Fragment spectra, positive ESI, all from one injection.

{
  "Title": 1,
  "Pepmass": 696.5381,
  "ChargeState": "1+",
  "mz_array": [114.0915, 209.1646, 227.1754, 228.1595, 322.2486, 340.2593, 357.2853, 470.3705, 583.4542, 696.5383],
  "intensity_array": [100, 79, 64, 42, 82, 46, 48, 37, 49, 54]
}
Low-mass fragments fit 114.0915 C6H12NO+. Formula: undetermined. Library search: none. Observed at 1.8 min.

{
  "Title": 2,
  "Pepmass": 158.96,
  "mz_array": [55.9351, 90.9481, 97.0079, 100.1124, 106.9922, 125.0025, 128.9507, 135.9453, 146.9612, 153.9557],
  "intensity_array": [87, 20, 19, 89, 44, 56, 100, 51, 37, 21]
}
Likely inorganic or metal-containing ion. Estimated probability 0.80. Observed at 1.8 min.

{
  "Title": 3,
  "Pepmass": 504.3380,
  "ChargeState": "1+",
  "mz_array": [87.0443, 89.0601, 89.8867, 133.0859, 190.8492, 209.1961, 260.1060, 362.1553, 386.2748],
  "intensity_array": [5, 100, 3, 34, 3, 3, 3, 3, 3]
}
Low-mass fragments fit 89.0601 C4H9O2+, 87.0443 C4H7O2+. Formula: undetermined. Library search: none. Observed at 1.8 min.

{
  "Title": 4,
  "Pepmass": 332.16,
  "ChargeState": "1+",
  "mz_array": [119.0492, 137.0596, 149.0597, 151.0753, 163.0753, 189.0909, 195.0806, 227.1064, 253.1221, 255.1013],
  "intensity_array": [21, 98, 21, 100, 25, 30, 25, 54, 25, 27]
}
Likely calcium adduct ion: CaC11H29N2O5Na+. Estimated probability 0.57. Observed at 1.8 min.

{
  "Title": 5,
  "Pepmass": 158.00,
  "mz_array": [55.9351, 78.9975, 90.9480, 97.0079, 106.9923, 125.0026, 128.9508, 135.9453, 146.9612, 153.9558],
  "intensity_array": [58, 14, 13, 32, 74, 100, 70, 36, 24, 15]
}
Likely inorganic or metal-containing ion. Estimated probability 0.80. Observed at 1.9 min.

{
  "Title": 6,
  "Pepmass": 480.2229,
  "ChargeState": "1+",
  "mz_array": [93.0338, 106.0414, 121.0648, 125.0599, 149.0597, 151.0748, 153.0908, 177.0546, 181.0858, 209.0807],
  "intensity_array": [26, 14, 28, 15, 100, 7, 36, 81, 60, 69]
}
Low-mass fragments fit 125.0599 C7H9O2+, 121.0648 C8H9O+, 93.0338 C6H5O+. Formula: undetermined. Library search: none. Observed at 1.9 min.

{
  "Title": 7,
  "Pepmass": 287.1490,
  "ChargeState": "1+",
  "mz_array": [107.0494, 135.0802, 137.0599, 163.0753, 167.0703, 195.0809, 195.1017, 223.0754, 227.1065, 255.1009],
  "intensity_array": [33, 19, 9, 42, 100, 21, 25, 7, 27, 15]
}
Low-mass fragments fit 107.0494 C7H7O+. Formula: undetermined. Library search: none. Observed at 1.9 min.

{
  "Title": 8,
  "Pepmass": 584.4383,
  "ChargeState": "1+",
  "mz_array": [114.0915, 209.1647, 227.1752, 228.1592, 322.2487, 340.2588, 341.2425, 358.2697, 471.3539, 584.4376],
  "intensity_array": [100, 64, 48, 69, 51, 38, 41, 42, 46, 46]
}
Low-mass fragments fit 114.0915 C6H12NO+. Formula: undetermined. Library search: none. Observed at 1.9 min.

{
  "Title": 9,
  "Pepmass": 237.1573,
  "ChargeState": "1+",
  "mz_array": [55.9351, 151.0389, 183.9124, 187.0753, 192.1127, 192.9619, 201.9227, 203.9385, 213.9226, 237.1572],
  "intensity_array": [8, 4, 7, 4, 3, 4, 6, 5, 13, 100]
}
Likely inorganic or metal-containing ion. Estimated probability 0.80. Observed at 1.9 min.

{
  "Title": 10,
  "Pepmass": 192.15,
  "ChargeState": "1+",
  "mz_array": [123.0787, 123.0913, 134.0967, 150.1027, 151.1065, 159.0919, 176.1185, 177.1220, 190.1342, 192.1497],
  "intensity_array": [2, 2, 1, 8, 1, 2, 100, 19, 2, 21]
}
Low-mass fragments fit 150.1027 C8H12N3+. Formula: undetermined. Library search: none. Observed at 1.9 min.

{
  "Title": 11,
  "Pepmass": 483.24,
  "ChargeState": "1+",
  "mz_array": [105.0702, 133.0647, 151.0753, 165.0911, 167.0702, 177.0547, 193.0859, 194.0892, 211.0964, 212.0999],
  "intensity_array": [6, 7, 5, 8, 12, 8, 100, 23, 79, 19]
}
Best ion formula, uncertain: C24H36NO9+. What was isolated is the M+1 isotope of that ion. Estimated probability 0.59. Observed at 2.0 min.

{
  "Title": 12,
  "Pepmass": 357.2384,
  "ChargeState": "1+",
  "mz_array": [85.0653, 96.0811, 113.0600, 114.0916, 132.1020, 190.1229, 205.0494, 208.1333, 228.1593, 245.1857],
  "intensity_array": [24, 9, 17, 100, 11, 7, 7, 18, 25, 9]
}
Low-mass fragments fit 132.1020 C6H14NO2+, 114.0916 C6H12NO+, 113.0600 C6H9O2+, 96.0811 C6H10N+, 85.0653 C5H9O+. Formula: undetermined. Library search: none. Observed at 2.0 min.

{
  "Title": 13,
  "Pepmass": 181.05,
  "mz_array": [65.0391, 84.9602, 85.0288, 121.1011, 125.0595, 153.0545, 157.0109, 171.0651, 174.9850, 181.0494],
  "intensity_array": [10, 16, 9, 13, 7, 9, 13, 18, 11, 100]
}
Low-mass fragments fit 85.0288 C4H5O2+, 65.0391 C5H5+. Formula: undetermined. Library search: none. Observed at 2.0 min.

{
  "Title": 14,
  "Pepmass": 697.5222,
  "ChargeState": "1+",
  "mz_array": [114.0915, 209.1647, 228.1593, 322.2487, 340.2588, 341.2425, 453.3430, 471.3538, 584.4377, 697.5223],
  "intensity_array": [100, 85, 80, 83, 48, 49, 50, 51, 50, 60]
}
Low-mass fragments fit 114.0915 C6H12NO+. Formula: undetermined. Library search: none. Observed at 2.0 min.

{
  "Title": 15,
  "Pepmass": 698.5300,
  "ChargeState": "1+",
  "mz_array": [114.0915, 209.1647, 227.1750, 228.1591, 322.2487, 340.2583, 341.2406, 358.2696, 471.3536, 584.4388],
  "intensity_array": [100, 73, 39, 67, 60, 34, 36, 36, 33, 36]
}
Low-mass fragments fit 114.0915 C6H12NO+. Formula: undetermined. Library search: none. Observed at 2.0 min.

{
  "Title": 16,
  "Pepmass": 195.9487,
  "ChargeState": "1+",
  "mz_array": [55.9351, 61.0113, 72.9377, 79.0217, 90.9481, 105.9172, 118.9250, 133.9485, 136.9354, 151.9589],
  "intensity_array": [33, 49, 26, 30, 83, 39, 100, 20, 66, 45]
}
Likely inorganic or metal-containing ion. Estimated probability 0.80. Observed at 2.0 min.

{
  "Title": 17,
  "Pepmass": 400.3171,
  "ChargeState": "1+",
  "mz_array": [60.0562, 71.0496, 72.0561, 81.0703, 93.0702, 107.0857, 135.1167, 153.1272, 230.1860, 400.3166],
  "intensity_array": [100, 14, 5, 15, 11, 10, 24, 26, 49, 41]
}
Low-mass fragments fit 107.0857 C8H11+, 93.0702 C7H9+, 81.0703 C6H9+, 71.0496 C4H7O+. Formula: undetermined. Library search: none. Observed at 2.1 min.

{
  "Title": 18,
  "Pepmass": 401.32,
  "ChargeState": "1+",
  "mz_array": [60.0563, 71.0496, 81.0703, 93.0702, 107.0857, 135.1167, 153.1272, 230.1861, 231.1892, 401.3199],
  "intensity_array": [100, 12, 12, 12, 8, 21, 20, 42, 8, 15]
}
Low-mass fragments fit 107.0857 C8H11+, 93.0702 C7H9+, 81.0703 C6H9+, 71.0496 C4H7O+. Formula: undetermined. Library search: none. Observed at 2.1 min.

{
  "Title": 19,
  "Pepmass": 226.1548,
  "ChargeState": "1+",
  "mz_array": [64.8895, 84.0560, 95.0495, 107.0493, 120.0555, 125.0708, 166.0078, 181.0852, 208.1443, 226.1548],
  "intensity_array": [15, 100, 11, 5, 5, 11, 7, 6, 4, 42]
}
Low-mass fragments fit 95.0495 C6H7O+. Formula: undetermined. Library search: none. Observed at 2.1 min.

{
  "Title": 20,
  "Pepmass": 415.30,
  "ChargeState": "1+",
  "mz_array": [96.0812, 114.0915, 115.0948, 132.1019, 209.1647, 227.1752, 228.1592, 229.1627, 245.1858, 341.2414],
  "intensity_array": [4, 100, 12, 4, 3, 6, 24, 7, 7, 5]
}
Best ion formula, uncertain: C21H40N3O5+. What was isolated is the M+1 isotope of that ion. Estimated probability 0.75. Observed at 2.1 min.

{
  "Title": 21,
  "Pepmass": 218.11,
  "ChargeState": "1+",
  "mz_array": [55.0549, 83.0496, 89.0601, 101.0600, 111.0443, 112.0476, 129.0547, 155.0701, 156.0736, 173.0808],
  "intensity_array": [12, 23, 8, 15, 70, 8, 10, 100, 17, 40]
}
Tentatively Lactone G (AA-DEG), O=C1CCCCC(=O)OCCOCCO1 (C10H16O5, [M+H]+). What was isolated is the M+1 isotope of that ion. Estimated probability 0.57. Observed at 2.1 min.

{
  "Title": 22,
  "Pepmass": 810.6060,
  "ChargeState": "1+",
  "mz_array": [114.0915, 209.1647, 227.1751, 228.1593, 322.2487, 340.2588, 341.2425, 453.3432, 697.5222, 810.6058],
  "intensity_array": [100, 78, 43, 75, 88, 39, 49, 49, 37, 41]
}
Low-mass fragments fit 114.0915 C6H12NO+. Formula: undetermined. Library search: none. Observed at 2.1 min.

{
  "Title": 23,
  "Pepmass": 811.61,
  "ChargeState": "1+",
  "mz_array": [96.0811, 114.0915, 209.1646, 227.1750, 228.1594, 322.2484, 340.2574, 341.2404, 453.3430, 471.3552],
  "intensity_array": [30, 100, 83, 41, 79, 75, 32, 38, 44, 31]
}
Best ion formula, uncertain: C42H80N7O8+. What was isolated is the M+1 isotope of that ion. Estimated probability 0.71. Observed at 2.1 min.

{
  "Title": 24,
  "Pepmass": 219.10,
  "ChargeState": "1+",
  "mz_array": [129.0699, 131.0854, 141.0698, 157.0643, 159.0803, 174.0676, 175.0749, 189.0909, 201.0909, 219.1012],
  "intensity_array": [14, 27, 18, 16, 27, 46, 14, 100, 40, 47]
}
Low-mass fragments fit 141.0698 C11H9+, 131.0854 C10H11+, 129.0699 C10H9+. Formula: undetermined. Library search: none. Observed at 2.2 min.

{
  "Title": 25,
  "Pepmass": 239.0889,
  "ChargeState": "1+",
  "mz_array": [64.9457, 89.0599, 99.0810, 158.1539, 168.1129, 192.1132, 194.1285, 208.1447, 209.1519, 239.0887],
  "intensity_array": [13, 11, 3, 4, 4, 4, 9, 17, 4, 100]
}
Low-mass fragments fit 168.1129 C8H14N3O+, 99.0810 C6H11O+, 89.0599 C4H9O2+. Formula: undetermined. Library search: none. Observed at 2.2 min.

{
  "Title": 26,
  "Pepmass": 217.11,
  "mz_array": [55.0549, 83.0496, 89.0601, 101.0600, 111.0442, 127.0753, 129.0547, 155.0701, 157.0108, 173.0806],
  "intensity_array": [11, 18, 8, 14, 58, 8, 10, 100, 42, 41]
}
Low-mass fragments fit 83.0496 C5H7O+, 55.0549 C4H7+. Formula: undetermined. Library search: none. Observed at 2.2 min.

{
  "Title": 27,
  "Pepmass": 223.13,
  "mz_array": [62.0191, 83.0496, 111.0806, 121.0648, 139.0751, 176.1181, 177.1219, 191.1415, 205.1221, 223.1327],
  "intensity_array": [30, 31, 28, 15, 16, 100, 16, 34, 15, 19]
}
Low-mass fragments fit 111.0806 C7H11O+, 83.0496 C5H7O+. Formula: undetermined. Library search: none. Observed at 2.2 min.

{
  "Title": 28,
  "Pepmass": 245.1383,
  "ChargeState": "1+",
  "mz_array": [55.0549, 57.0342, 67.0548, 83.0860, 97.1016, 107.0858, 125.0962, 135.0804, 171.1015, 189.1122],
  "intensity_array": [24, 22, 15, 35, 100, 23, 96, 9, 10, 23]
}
Low-mass fragments fit 125.0962 C8H13O+, 107.0858 C8H11+, 97.1016 C7H13+, 83.0860 C6H11+, 67.0548 C5H7+, 57.0342 C3H5O+, 55.0549 C4H7+. Formula: undetermined. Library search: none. Observed at 2.2 min.

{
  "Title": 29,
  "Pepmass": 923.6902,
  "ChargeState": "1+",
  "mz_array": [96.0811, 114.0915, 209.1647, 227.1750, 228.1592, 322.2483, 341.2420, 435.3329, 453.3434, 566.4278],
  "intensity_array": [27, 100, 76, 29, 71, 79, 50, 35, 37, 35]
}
Low-mass fragments fit 114.0915 C6H12NO+, 96.0811 C6H10N+. Formula: undetermined. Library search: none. Observed at 2.2 min.

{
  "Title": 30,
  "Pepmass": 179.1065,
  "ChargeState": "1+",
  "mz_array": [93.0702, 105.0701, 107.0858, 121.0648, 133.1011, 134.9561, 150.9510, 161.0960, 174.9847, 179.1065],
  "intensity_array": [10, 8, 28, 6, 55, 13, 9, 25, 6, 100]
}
Low-mass fragments fit 121.0648 C8H9O+, 107.0858 C8H11+, 105.0701 C8H9+, 93.0702 C7H9+. Formula: undetermined. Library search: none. Observed at 2.2 min.

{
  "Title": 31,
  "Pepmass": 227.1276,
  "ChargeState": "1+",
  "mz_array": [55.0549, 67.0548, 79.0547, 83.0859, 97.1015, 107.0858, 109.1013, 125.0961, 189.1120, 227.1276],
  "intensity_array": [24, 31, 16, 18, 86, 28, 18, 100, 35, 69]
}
Low-mass fragments fit 125.0961 C8H13O+, 109.1013 C8H13+, 107.0858 C8H11+, 97.1015 C7H13+, 83.0859 C6H11+, 79.0547 C6H7+, 67.0548 C5H7+, 55.0549 C4H7+. Formula: undetermined. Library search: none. Observed at 2.2 min.

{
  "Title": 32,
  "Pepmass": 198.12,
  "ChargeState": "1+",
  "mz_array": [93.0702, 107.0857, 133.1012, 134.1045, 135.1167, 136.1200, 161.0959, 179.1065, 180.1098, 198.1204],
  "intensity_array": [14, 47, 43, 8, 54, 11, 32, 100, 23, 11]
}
Likely Loliolide, CC1(C)CC(O)CC2(C)OC(=O)C=C12 (C11H16O3, [M+H]+). Likely class: Benzofurans. What was isolated is the M+1 isotope of that ion. Estimated probability 0.79. Observed at 2.2 min.

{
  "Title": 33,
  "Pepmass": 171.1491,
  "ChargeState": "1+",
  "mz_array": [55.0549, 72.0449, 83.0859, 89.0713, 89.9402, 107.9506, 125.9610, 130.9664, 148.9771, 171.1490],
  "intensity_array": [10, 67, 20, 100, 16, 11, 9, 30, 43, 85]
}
Low-mass fragments fit 89.0713 C3H9N2O+, 83.0859 C6H11+, 72.0449 C3H6NO+, 55.0549 C4H7+. Formula: undetermined. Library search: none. Observed at 2.3 min.

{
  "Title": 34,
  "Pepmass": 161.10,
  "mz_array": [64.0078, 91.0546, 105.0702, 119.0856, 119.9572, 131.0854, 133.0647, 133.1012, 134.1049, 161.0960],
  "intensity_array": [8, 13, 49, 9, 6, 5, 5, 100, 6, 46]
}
Formula: undetermined. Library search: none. Observed at 2.3 min.

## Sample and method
Sample origin: Euphorbiaceae
Instrument: Q-Exactive Plus
Preparation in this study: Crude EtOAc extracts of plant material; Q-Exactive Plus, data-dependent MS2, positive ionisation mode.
Method: Q-Exactive Plus, ddMS2, positive mode
Extract: ethyl acetate
Material: plant crude extract
Setting: New Caledonia
Project: New Caledonian Euphorbiaceae part1
Keywords: euphorbiaceae, new-caledonia
